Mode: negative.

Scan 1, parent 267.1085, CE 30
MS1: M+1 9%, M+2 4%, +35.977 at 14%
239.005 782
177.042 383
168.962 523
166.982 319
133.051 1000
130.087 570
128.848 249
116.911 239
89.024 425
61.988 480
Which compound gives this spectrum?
Best ion formula, uncertain: C10H19O8-. Eluted at 78 s.

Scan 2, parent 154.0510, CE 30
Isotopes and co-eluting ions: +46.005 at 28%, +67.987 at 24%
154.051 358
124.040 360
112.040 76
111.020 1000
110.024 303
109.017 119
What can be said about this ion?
Likely formula C7H9NO3 ([M-H]-, ion C7H8NO3-). Eluted at 81 s.

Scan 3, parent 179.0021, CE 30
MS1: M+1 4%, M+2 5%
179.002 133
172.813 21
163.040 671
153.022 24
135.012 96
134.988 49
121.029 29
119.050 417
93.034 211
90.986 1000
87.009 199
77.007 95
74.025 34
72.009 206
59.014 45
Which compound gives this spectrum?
Likely formula C5H8O5S ([M-H]-, ion C5H7O5S-). Some main peaks are unassigned, so the spectrum may be mixed. Eluted at 85 s.

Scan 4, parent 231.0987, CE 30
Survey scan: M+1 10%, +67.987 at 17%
213.088 320 (C9H13N2O4- (loss of H2O))
196.061 110 (C9H10NO4- (loss of H2O + NH3))
187.109 326 (C8H15N2O3- (loss of CO2))
187.072 178 (C7H11N2O4- (loss of C2H4O))
175.785 27
169.098 133 (C8H13N2O2- (loss of CH2O3))
151.040 101 (C8H7O3- (loss of CH8N2O2))
143.119 76 (C7H15N2O- (loss of C2O4))
143.083 40
142.087 53 (C7H12NO2- (loss of C2H3NO3))
130.086 41
126.092 52 (C7H12NO- (loss of C2H3NO4))
126.056 53 (C6H8NO2- (loss of C3H7NO3))
126.044 42
123.946 26
116.072 1000 (C5H10NO2- (loss of C4H5NO3))
115.921 31
113.035 113 (C4H5N2O2- (loss of C5H10O3))
101.072 135 (C4H9N2O- (loss of C5H6O4))
100.120 25
99.926 38
87.925 31
74.025 161 (C2H4NO2- (loss of C7H11NO3))
68.071 186
62.087 27
Identity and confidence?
Likely Aspartyl-Valine, CC(C)C(NC(=O)C(N)CC(=O)O)C(=O)O or a close isomer (C9H16N2O5, [M-H]-). Class: Carboxylic acids and derivatives. Eluted at 89 s.
Ranked candidates for C9H16N2O5 [M-H]-: Aspartyl-Valine, CC(C)C(NC(=O)C(N)CC(=O)O)C(=O)O (76%); other (24%)

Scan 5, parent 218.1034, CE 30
218.102 374 (precursor)
200.056 105
174.097 43
174.077 172 (C7H12NO4- (loss of C2H4O))
173.956 59
173.094 43
156.067 57 (C7H10NO3- (loss of C2H6O2))
146.082 491 (C6H12NO3- (loss of C3H4O2))
146.046 51 (C5H8NO4- (loss of C4H8O))
130.088 37
128.035 393 (C5H6NO3- (loss of C4H10O2))
118.051 37
117.019 86 (C4H5O4- (loss of C5H11NO))
94.947 34
90.877 34
89.024 276 (C3H5O3- (loss of C6H11NO2))
88.040 1000 (C3H6NO2- (loss of C6H10O3))
84.045 48 (C4H6NO- (loss of C5H10O4))
71.050 71 (C4H7O- (loss of C5H9NO4))
71.014 89 (C3H3O2- (loss of C6H13NO3))
What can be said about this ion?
[M-H]- of C9H17NO5; best candidate, uncertain: pantothenic acid, CC(C)(CO)C(O)C(=O)NCCC(=O)O. Class: Organooxygen compounds. The spectrum may be mixed. Eluted at 90 s.
Ranked candidates for C9H17NO5 [M-H]-: pantothenic acid, CC(C)(CO)C(O)C(=O)NCCC(=O)O (58%); other (42%)

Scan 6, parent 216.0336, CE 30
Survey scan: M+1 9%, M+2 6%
216.033 1000 (precursor)
173.092 35
156.067 36
154.051 35
146.101 79
145.098 72
144.009 25
137.081 42
136.077 919 (C8H10NO- from *Oc1ccc(CCN)cc1)
125.022 21
124.891 24
100.077 20
85.030 19
80.965 49 (HO3S- (loss of C8H9NO))
79.957 198
71.071 21
63.908 21
59.934 21
Annotation?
Likely Tyramine O-sulfate, NCCc1ccc(OS(=O)(=O)O)cc1 (C8H11NO4S, [M-H]-). Class: Organic sulfuric acids and derivatives. Eluted at 96 s.
Ranked candidates for C8H11NO4S [M-H]-: Tyramine O-sulfate, NCCc1ccc(OS(=O)(=O)O)cc1 (70%); m-tyramine sulfate, NCCc1cccc(OS(=O)(=O)O)c1 (4%); other (26%)

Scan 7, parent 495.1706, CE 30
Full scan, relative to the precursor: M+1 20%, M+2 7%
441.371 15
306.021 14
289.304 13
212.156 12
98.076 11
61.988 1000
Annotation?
Tentative formulas, best first: C25H27N4O5S- 0.11. Eluted at 111 s.

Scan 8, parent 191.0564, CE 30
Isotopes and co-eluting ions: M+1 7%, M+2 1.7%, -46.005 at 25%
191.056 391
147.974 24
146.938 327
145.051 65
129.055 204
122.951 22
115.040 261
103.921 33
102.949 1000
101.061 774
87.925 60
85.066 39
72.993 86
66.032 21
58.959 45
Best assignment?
Ion formula C7H11O6-; adduct and structure open. Eluted at 150 s.

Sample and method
MS platform: Thermo Scientific Q Exactive Plus
Accession: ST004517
